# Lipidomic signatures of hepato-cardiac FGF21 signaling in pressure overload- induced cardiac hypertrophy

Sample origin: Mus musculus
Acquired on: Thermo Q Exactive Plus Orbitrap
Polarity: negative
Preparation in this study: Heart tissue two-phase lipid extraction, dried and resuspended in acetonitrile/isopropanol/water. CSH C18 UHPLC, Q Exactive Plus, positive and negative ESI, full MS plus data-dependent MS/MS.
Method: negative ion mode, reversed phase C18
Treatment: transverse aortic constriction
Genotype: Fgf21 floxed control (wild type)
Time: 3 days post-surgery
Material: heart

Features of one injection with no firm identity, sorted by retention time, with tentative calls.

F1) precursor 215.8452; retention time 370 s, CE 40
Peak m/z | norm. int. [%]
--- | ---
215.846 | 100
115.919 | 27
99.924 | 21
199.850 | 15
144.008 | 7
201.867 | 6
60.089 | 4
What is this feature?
Reads as inorganic or metal-containing ion. Estimated probability 0.80.

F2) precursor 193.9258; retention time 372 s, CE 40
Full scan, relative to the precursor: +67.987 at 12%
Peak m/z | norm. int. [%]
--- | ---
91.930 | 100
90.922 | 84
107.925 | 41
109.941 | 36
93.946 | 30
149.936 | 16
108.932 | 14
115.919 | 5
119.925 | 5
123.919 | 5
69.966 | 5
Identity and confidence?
Reads as inorganic or metal-containing ion. Estimated probability 0.80.

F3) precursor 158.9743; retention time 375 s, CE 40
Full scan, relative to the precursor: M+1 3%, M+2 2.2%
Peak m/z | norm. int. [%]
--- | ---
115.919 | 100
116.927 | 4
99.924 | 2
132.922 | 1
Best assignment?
Reads as inorganic or metal-containing ion. Estimated probability 0.80.

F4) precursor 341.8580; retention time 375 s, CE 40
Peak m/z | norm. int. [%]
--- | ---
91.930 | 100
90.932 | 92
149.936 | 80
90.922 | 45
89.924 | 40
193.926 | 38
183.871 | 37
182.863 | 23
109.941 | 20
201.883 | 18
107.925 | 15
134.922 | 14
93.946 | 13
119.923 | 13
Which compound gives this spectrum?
Reads as inorganic or metal-containing ion. Estimated probability 0.80.

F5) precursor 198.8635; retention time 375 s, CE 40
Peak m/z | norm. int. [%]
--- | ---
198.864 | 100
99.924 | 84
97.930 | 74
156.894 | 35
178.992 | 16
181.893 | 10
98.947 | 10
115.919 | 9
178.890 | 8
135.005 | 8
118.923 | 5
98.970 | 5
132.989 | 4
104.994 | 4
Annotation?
Reads as inorganic or metal-containing ion. Estimated probability 0.80.

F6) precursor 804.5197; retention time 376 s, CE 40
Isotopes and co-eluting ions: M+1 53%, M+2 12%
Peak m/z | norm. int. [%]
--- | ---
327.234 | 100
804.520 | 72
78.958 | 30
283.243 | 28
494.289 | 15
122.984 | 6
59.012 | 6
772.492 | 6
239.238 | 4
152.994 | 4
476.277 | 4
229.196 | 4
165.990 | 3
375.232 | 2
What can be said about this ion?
[M-H]- of C45H76NO9P; a weak lead is CCC=CCC=CCC=CCC=CCC=CCC=CCCC(=O)OC(COC(=O)CCCCCCCCCCCCCCC)COP(=O)(O)OCC(N)C(C)=O or something close to it. Estimated probability 0.51.
Structure candidates for C45H76NO9P [M-H]-, most likely first: CCC=CCC=CCC=CCC=CCC=CCC=CCCC(=O)OC(COC(=O)CCCCCCCCCCCCCCC)COP(=O)(O)OCC(N)C(C)=O (0.14); CCC=CCC=CCC=CCC=CCC=CCC=CCCC(=O)OCC(COP(=O)(O)OCCNC(=O)CCCCCCCCCCCCCCC)OC(C)=O (0.10); none of these (0.76)

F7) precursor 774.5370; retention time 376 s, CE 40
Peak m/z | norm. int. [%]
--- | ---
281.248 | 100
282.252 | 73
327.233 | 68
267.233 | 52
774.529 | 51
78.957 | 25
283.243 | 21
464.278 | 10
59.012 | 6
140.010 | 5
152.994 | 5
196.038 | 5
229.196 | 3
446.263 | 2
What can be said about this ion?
Best ion formula, uncertain: C42H78O10P-. The spectrum may be mixed.

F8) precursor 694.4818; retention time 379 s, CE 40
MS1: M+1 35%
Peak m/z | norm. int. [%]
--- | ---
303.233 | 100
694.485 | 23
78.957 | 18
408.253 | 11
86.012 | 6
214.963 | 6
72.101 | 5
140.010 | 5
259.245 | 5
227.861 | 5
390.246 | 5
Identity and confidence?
Likely formula C39H70NO7P ([M-H]-, ion C39H69NO7P-). Likely class: Glycerophospholipids. This scan alone may not settle the call. Estimated probability 0.93.

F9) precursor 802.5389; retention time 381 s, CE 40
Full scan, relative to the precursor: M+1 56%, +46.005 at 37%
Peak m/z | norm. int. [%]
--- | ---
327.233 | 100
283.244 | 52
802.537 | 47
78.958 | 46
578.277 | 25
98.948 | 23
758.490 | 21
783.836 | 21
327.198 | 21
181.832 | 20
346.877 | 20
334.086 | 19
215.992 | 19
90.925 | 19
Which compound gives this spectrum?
Ion formula C46H77NO8P-; adduct and structure open. This scan alone may not settle the call.

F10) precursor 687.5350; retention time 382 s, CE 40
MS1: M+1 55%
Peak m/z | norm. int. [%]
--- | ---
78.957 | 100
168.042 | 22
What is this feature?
Best ion formula, uncertain: C39H76O7P-. Much of the strong signal is not assigned to this ion.

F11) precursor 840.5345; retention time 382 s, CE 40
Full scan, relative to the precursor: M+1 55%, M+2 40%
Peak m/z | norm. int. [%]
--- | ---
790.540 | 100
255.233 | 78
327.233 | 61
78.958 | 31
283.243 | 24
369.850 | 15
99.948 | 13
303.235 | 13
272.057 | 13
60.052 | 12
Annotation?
Best ion formula, uncertain: C46H80ClNO8P-. Estimated probability 0.65.

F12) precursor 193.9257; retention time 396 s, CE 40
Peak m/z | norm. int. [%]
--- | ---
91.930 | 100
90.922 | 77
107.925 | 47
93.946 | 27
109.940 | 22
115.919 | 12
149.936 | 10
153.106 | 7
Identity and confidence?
Reads as inorganic or metal-containing ion. Estimated probability 0.80.

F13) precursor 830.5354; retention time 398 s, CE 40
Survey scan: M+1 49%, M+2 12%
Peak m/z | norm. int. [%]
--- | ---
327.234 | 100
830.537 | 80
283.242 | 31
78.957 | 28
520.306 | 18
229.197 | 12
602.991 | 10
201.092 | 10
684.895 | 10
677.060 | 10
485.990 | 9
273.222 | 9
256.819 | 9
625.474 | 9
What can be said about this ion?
[M-H]- of C47H78NO9P; a weak lead is CCC=CCC=CCC=CCC=CCC=CCC=CCCC(=O)OCC(COP(=O)(O)OCCNC(=O)CCCCC)OC(=O)CCCCCCCC=CCCCC or something close to it. Estimated probability 0.50.
Structure candidates for C47H78NO9P [M-H]-, most likely first: CCC=CCC=CCC=CCC=CCC=CCC=CCCC(=O)OC(COC(=O)CCC=CCCCCCCCCCCCCC)COP(=O)(O)OCC(N)C(C)=O (0.11); CCC=CCC=CCC=CCC=CCC=CCC=CCCC(=O)OCC(COP(=O)(O)OCCNC(=O)CCCCCCCC=CCCCCCCCC)OC(C)=O (0.10); CCC=CCC=CCC=CCC=CCC=CCC=CCCC(=O)OC(COC(C)=O)COP(=O)(O)OCCNC(=O)CCCCCCCC=CCCCCCCCC (0.10); CCC=CCC=CCC=CCC=CCC=CCC=CCCC(=O)OCC(COP(=O)(O)OCCNC(=O)CCCCC)OC(=O)CCCCCCCC=CCCCC (0.04); CCC=CCC=CCC=CCC=CCC=CCC=CCCC(=O)OC(COC(=O)CCCCCCCC=CCCCC)COP(=O)(O)OCCNC(=O)CCCCC (0.04); none of these (0.61)

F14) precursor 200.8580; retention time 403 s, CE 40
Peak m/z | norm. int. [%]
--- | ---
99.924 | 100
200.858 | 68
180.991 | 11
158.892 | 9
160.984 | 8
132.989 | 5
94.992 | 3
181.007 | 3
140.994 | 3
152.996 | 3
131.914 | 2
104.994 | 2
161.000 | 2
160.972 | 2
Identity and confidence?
Reads as inorganic or metal-containing ion. Estimated probability 0.80.

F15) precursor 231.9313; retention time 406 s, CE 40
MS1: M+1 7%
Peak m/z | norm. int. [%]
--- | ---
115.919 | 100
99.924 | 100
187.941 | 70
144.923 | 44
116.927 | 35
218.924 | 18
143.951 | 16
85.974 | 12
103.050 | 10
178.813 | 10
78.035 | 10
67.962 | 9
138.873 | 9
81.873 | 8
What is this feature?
Reads as inorganic or metal-containing ion. Estimated probability 0.80.
